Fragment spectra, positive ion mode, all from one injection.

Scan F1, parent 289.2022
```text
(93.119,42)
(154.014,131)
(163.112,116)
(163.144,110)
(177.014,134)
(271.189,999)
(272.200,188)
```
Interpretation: Ranked ion formulas (unconfirmed): C15H29O5+, score 0.56; C16H25N4O+, score 0.43. Top candidate: [M+H]+ of C15H28O5. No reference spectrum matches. RT 284 s.

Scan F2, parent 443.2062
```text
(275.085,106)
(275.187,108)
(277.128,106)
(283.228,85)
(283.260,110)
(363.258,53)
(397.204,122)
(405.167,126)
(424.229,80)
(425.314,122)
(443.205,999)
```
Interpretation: Ion formula probably C25H31O7+. RT 360 s.

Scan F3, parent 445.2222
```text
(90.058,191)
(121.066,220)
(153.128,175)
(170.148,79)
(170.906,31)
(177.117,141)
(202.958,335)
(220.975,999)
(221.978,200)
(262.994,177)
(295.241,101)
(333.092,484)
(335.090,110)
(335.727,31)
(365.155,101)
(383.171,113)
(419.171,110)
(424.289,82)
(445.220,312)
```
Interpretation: Ion formula probably C20H38NaO7S+. This ion alone may not settle the call. Some main peaks are unassigned, so the spectrum may be mixed. RT 367 s.

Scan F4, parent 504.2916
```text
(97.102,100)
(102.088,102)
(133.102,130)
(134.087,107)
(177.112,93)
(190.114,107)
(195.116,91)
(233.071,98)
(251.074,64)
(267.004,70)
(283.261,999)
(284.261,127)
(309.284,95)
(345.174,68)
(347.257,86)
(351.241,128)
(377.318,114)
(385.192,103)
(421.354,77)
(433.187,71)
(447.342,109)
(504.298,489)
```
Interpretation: Low-mass fragments fit 133.102 C10H13+, 97.102 C7H13+. No confident formula. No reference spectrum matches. RT 376 s.

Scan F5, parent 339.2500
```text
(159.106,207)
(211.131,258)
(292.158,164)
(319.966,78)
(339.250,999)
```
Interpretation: Composition C18H36NaO4+; not identified further. RT 409 s.

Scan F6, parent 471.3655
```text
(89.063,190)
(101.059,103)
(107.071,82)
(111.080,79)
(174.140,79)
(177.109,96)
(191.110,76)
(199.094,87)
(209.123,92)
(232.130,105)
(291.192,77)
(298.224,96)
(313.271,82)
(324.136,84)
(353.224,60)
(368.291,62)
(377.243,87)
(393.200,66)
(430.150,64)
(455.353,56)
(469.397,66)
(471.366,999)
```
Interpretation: Ion formula probably C27H51O6+. A better scan would help confirm this. RT 446 s.

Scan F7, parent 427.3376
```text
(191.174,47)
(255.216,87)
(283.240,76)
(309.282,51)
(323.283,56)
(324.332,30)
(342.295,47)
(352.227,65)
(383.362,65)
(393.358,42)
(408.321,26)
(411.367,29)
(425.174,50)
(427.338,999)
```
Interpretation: Ion formula probably C23H48NaO5+. This ion alone may not settle the call. RT 450 s.

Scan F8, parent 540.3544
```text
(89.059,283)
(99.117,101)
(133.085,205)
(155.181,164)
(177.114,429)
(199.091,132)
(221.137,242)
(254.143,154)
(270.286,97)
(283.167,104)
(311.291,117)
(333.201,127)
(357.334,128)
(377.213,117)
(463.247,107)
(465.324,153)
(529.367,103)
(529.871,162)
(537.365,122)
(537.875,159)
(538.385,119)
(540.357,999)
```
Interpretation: Losses from the precursor: C2H5NO2 to 465.324. Low-mass fragments fit 99.117 C7H15+, 89.059 C4H9O2+. No confident formula. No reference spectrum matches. RT 455 s.

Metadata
Organism: Homo sapiens
Instrument: maXis
Preparation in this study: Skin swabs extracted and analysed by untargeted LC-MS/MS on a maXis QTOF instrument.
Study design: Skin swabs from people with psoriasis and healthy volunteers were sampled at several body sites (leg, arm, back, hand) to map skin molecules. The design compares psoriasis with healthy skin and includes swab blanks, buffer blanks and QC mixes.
Material: skin swab
Clinical group: healthy
Dataset: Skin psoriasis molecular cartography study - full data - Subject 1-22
Keywords: Skin, Psoriasis
